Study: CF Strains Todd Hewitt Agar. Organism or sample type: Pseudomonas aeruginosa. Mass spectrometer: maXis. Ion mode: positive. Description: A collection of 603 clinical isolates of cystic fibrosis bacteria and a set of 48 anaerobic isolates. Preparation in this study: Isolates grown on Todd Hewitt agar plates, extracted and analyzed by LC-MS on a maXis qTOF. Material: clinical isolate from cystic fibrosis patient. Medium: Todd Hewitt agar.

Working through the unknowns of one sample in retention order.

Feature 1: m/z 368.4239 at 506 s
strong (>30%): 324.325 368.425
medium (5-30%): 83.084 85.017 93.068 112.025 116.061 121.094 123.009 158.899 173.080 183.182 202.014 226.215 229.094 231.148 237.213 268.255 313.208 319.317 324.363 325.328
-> Ion formula probably C25H54N+. A better scan would help confirm this. Much of the strong signal is not assigned to this ion.

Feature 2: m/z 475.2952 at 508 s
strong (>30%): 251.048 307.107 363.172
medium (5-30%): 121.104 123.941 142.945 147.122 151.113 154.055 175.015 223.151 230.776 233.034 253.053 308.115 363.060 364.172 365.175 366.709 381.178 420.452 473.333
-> Ion formula probably C28H44O4P+.

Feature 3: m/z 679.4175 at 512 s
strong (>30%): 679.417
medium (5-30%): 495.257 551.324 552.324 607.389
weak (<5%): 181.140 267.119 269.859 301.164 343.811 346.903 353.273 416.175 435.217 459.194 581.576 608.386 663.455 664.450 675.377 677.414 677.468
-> Ion formula probably C39H60NaO8+. This ion alone may not settle the call.

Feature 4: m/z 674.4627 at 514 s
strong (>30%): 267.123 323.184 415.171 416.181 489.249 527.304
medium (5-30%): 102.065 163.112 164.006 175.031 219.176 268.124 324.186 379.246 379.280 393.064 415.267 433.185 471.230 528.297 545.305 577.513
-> Ion formula probably C39H64NO8+. This ion alone may not settle the call. (p = 0.68).
Assigned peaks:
  545.305 C31H45O8+
  489.249 C27H37O8+
  433.185 C23H29O8+
  415.267 C22H39O7+
  379.280 C23H39O4+
  379.246 C22H35O5+
  323.184 C18H27O5+
  267.123 C14H19O5+
  163.112 C11H15O+

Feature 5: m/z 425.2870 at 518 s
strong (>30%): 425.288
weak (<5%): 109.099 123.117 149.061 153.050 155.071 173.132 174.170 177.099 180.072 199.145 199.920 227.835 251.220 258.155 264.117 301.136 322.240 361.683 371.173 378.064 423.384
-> Ion formula probably C22H42NaO6+.

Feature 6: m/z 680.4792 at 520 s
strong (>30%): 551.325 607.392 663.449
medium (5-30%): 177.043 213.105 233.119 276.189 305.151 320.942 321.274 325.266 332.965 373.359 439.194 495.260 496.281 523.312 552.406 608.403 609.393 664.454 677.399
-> Ion formula probably C42H67NO4P+.

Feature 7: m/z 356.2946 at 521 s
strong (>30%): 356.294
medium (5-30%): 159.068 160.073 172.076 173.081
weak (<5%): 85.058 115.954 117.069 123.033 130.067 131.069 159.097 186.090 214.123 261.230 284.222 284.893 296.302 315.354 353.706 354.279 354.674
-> Ion C24H38NO+, likely [M+H]+ of C24H37NO; structure open. (p = 0.80).
Assigned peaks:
  356.294 C24H38NO+ (precursor)
  214.123 C14H16NO+
  186.090 C12H12NO+
  172.076 C11H10NO+
  117.069 C9H9+

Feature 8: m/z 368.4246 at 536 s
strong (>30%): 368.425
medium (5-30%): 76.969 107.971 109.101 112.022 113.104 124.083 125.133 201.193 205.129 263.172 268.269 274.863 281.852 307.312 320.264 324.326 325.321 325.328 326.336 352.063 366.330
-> Ion formula probably C25H54N+. A better scan would help confirm this.

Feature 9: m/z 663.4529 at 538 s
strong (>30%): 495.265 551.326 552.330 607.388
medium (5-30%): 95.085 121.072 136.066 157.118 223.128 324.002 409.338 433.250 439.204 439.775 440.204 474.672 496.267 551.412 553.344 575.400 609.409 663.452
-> Ion C42H64O4P+, likely [M+H]+ of C42H63O4P; structure open. Likely class: Organic phosphoric acids and derivatives. (p = 0.82).
Assigned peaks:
  663.452 C42H64O4P+ (precursor)
  609.409 C38H58O4P+
  607.388 C38H56O4P+
  553.344 C34H50O4P+
  551.326 C34H48O4P+
  495.265 C30H40O4P+
  439.204 C26H32O4P+
  433.250 C25H38O4P+
  95.085 C7H11+
Candidates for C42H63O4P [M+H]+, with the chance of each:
  Tris(2,4-di-tert-butylphenyl)phosphate, CC(C)(C)c1ccc(OP(=O)(Oc2ccc(C(C)(C)C)cc2C(C)(C)C)Oc2ccc(C(C)(C)C)cc2C(C)(C)C)c(C(C)(C)C)c1: 43%
  tris(2,6-ditert-butylphenyl) phosphate, CC(C)(C)c1cccc(C(C)(C)C)c1OP(=O)(Oc1c(C(C)(C)C)cccc1C(C)(C)C)Oc1c(C(C)(C)C)cccc1C(C)(C)C: 4%
  tris(2,5-ditert-butylphenyl) phosphate, CC(C)(C)c1ccc(C(C)(C)C)c(OP(=O)(Oc2cc(C(C)(C)C)ccc2C(C)(C)C)Oc2cc(C(C)(C)C)ccc2C(C)(C)C)c1: 3%
  CC(C)(C)c1cc(OP(=O)(Oc2ccc(C(C)(C)C)cc2C(C)(C)C)Oc2ccc(C(C)(C)C)cc2C(C)(C)C)cc(C(C)(C)C)c1: 3%
  something else: 47%

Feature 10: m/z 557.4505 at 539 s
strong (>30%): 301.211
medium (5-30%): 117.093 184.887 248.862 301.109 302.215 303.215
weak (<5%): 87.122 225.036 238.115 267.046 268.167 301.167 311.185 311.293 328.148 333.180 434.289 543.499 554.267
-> Ion formula probably C31H61N2O6+. A better scan would help confirm this. (p = 0.78).
Assigned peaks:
  311.293 C20H39O2+
  301.211 C15H29N2O4+
  268.167 C18H22NO+

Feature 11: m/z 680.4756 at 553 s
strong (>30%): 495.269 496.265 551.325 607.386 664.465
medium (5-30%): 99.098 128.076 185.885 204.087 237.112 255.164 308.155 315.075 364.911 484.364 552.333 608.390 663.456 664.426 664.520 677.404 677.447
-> Ion formula probably C42H67NO4P+. A better scan would help confirm this.

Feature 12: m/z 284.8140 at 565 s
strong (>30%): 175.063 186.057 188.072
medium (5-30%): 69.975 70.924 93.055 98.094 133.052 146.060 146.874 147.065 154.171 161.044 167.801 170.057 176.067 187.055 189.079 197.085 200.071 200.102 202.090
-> No confident match or formula.

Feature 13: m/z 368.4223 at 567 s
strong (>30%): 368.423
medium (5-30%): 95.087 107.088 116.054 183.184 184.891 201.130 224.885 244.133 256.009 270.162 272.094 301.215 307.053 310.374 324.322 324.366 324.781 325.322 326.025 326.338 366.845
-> Ion formula probably C25H54N+. A better scan would help confirm this.

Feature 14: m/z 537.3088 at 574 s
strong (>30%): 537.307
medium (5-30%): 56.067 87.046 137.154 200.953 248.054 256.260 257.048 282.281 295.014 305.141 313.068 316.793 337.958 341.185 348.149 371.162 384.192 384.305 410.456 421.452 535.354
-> Ion formula probably C31H47NaO4P+. This ion alone may not settle the call.

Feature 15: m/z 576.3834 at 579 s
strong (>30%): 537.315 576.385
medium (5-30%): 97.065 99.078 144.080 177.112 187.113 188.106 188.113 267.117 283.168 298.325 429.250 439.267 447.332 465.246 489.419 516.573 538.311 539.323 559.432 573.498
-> Low-mass fragments fit 144.080 C10H10N+.

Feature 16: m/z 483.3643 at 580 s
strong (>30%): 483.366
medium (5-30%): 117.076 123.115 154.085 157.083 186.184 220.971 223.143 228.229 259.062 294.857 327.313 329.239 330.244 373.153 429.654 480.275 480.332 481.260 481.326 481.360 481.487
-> Ion formula probably C26H52NaO6+. This ion alone may not settle the call.

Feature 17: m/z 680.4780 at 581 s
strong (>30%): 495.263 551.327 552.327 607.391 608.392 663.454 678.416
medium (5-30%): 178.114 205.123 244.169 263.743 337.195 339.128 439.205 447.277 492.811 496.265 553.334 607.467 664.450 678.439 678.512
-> Tentatively Tris(2,4-di-tert-butylphenyl)phosphate, CC(C)(C)c1ccc(OP(=O)(Oc2ccc(C(C)(C)C)cc2C(C)(C)C)Oc2ccc(C(C)(C)C)cc2C(C)(C)C)c(C(C)(C)C)c1 or a related isomer (C42H63O4P, [M+NH4]+). (p = 0.58).
Assigned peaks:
  664.450 C41H63NO4P+
  663.454 C42H64O4P+
  607.391 C38H56O4P+
  551.327 C34H48O4P+
  495.263 C30H40O4P+
  439.205 C26H32O4P+
  337.195 C26H25+
  244.169 C16H22NO+
Candidates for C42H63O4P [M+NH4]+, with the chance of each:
  Tris(2,4-di-tert-butylphenyl)phosphate, CC(C)(C)c1ccc(OP(=O)(Oc2ccc(C(C)(C)C)cc2C(C)(C)C)Oc2ccc(C(C)(C)C)cc2C(C)(C)C)c(C(C)(C)C)c1: 43%
  something else: 57%

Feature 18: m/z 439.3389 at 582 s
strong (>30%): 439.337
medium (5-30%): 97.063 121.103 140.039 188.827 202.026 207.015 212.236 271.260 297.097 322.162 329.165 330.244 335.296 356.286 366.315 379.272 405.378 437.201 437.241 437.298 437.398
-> Ion formula probably C24H48NaO5+. This ion alone may not settle the call.

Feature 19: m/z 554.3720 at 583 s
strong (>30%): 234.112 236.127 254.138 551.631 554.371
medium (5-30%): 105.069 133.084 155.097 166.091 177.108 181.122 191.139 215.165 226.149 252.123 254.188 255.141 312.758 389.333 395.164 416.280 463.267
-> Ion formula probably C30H52NO8+. The call may need more than this one scan. (p = 0.57).
Assigned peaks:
  554.371 C30H52NO8+ (precursor)
  254.188 C18H24N+
  254.138 C13H20NO4+
  252.123 C13H18NO4+
  236.127 C13H18NO3+
  234.112 C13H16NO3+
  215.165 C12H23O3+
  181.122 C11H17O2+
  105.069 C8H9+
Candidates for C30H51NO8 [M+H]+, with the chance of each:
  CCC1OC(=O)CC(O)C(C)C(OC2OC(C)CC(N(C)C)C2O)C(C)CC(C)C(=O)C=CC2(C)OC2C1C: 13%
  Izenamicin B2, CCC1OC(=O)CC(O)C(C)C(OC2OC(C)CC(N(C)C)C2O)C(C)CC(C)C(=O)C=CC(C)=CC1CO: 10%
  CCC1OC(=O)C(C)=CC(C)C(OC2OC(C)CC(N(C)C)C2O)C(C)(OC)CC(C)C(=O)C(C)=CC1(C)O: 7%
  CCC1OC(=O)C(C)C(O)C(C)C(OC2OC(C)CC(N(C)C)C2O)C(C)(OC)CC(C)=C2OC1(C)C=C2C: 5%
  something else: 65%

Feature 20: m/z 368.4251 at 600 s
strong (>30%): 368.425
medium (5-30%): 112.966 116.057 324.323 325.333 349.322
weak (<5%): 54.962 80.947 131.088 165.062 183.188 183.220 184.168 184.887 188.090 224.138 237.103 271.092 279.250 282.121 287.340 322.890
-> Ion formula probably C25H54N+.

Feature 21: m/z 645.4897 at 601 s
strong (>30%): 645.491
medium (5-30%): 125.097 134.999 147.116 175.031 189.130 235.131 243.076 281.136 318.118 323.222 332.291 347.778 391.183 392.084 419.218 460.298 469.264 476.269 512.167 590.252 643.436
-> Ion formula probably C34H70NaO9+. This ion alone may not settle the call.

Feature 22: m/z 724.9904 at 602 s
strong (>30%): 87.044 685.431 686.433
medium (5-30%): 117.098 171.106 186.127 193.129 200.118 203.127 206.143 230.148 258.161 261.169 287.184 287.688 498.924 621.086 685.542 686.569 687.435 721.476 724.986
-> Low-mass fragments fit 87.044 C4H7O2+.
